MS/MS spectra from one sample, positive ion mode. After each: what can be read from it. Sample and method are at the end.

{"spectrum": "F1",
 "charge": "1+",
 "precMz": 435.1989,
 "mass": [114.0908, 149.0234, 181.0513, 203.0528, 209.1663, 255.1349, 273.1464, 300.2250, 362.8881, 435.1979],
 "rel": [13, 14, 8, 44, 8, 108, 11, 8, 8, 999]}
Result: No annotation. It comes off at 3.0 min.

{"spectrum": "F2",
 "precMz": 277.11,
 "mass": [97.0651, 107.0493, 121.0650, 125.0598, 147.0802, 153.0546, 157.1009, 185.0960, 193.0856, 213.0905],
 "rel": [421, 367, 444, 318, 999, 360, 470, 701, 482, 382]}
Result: By mass alone: 121.0650 C8H9O+, 107.0493 C7H7O+, 97.0651 C6H9O+. It comes off at 2.8 min.

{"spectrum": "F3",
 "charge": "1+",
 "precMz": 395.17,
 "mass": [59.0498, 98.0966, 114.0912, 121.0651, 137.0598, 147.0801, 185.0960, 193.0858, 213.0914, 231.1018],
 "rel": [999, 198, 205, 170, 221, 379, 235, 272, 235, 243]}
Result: By mass alone: 137.0598 C8H9O2+, 114.0912 C6H12NO+, 98.0966 C6H12N+. It comes off at 2.9 min.

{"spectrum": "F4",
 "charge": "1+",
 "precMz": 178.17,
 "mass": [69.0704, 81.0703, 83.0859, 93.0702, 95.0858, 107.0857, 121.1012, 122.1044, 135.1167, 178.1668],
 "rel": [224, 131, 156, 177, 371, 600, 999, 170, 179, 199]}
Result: By mass alone: 135.1167 C10H15+, 107.0857 C8H11+. It comes off at 2.8 min.

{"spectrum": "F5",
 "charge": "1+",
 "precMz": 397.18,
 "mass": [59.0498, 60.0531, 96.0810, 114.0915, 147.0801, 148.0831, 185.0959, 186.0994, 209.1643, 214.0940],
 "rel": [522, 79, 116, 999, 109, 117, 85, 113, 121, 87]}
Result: By mass alone: 114.0915 C6H12NO+, 96.0810 C6H10N+. It comes off at 2.8 min.

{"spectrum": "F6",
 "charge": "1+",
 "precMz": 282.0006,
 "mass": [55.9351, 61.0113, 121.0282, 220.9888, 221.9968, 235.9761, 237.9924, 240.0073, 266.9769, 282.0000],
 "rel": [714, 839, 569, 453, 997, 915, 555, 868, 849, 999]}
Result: No confident match or formula. It comes off at 2.9 min.

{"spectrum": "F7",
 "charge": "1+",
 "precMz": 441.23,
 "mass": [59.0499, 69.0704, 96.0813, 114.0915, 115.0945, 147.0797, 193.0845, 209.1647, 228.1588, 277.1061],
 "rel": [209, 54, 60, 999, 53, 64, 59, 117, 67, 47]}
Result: By mass alone: 114.0915 C6H12NO+, 96.0813 C6H10N+, 69.0704 C5H9+. It comes off at 2.8 min.

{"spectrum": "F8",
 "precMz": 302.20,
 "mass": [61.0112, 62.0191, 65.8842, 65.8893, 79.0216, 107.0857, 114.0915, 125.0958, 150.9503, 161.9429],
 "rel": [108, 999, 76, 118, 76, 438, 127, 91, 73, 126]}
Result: By mass alone: 114.0915 C6H12NO+, 107.0857 C8H11+. It comes off at 3.0 min.

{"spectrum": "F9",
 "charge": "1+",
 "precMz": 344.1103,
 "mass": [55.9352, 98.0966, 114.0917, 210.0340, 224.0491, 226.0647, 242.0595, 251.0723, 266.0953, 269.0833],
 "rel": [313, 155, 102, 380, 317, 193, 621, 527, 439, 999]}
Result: By mass alone: 114.0917 C6H12NO+, 98.0966 C6H12N+. It comes off at 2.9 min.

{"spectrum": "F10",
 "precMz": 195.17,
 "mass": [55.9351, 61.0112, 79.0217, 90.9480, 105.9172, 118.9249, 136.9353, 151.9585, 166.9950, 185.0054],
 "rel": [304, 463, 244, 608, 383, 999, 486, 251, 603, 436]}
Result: Unassigned. It comes off at 2.9 min.

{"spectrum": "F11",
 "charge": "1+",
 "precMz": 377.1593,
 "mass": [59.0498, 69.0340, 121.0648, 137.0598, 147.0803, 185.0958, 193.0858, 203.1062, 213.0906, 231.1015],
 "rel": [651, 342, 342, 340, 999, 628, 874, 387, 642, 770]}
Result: By mass alone: 147.0803 C10H11O+, 121.0648 C8H9O+, 69.0340 C4H5O+. It comes off at 2.8 min.

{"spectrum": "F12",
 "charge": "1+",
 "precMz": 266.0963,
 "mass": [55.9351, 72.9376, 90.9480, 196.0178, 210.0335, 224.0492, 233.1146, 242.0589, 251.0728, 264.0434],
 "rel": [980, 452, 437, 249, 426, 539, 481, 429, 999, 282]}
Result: Unassigned. It comes off at 2.9 min.

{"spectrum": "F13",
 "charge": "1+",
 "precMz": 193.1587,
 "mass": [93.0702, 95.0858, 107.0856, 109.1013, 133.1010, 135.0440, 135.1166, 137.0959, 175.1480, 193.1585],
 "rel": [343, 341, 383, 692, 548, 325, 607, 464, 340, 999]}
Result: By mass alone: 135.1166 C10H15+, 133.1010 C10H13+, 109.1013 C8H13+. It comes off at 2.8 min.

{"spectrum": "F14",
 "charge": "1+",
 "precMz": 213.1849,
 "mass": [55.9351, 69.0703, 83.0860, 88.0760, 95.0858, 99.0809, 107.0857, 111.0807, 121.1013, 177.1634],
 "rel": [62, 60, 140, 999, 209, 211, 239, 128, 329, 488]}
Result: By mass alone: 99.0809 C6H11O+, 95.0858 C7H11+, 83.0860 C6H11+. It comes off at 2.9 min.

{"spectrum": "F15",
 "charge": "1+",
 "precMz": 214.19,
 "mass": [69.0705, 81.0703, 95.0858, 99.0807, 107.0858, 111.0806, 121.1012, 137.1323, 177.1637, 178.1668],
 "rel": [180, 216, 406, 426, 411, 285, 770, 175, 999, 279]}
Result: By mass alone: 111.0806 C7H11O+, 99.0807 C6H11O+, 95.0858 C7H11+. It comes off at 2.9 min.

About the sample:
Species: Euphorbiaceae
Acquired on: Q-Exactive Plus
Preparation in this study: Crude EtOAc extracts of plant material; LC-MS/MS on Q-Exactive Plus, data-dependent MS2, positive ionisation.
Setting: New Caledonia
Method: Q-Exactive Plus, ddMS2, positive mode
Material: plant crude extract
Extract: ethyl acetate
Data set: New Caledonian Euphorbiaceae part2
